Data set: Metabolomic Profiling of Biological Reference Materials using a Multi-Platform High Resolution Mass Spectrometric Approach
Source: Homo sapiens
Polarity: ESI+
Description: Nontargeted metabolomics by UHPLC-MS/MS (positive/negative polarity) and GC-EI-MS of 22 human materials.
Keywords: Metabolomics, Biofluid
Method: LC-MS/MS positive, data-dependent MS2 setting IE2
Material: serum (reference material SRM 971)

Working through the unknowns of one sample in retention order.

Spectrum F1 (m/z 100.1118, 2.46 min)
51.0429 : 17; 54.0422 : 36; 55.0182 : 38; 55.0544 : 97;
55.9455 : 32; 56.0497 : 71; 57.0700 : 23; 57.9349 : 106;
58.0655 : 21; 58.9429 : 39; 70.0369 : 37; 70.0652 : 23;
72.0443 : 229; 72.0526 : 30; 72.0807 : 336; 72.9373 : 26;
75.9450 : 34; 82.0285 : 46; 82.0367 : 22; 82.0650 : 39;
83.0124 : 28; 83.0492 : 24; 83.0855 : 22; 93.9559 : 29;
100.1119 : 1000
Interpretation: C6H14N+; most likely C6H13N as [M+H]+. No structure assigned.

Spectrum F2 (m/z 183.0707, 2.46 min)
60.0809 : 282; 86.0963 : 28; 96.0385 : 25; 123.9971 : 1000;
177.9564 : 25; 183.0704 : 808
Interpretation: Ion formula probably C6H14ClN2O2+. The selected precursor is its M+2 isotope peak.

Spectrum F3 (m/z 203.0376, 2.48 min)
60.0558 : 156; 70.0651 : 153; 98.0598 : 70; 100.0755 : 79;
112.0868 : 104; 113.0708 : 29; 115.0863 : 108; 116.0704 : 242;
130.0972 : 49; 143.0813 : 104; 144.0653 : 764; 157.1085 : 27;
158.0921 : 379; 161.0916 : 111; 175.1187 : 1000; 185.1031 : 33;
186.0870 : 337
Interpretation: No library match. No formula scored well.
